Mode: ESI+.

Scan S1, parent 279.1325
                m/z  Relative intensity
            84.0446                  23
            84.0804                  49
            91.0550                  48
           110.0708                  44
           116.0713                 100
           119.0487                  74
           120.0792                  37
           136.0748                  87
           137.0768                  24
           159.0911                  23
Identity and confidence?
The ion is C14H19N2O4+. This scan alone may not settle the call. RT 99 s.

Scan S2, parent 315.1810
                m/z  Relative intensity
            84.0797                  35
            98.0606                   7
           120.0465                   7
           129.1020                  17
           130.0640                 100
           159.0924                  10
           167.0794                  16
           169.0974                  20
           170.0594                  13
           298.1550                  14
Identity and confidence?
Likely formula C17H22N4O2 ([M+H]+, ion C17H23N4O2+). Estimated probability 0.71. RT 103 s.
Chance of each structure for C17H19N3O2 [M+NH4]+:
- O=C1NC(Cc2c[nH]c3ccccc23)C(=O)N2CCCCC12: 15%
- none of these: 85%

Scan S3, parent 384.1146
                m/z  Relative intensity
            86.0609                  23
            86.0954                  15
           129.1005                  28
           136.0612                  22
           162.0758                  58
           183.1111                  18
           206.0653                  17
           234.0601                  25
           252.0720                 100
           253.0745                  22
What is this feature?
Tentatively S-N6-succinyladenosine, O=C(O)CC(Nc1ncnc2c1ncn2C1OC(CO)C(O)C1O)C(=O)O (C14H17N5O8, [M+H]+). Class: Purine nucleosides. Estimated probability 0.53. RT 104 s.
Chance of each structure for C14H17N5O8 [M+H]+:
- S-N6-succinyladenosine, O=C(O)CC(Nc1ncnc2c1ncn2C1OC(CO)C(O)C1O)C(=O)O: 53%
- O=C(O)CN(CC(=O)O)c1ncnc2c1ncn2C1OC(CO)C(O)C1O: 4%
- none of these: 43%

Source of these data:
Organism: Cutibacterium acnes
Mass spectrometer: maXis
Run details: strain: Propionibacterium acnes HL063PA2; time: 72 h anaerobic incubation; extract: methanol; material: bacterial culture; medium: fecal culture medium with bile salts; method: polar C18 reverse phase, positive ESI, maXis Q-ToF
Study: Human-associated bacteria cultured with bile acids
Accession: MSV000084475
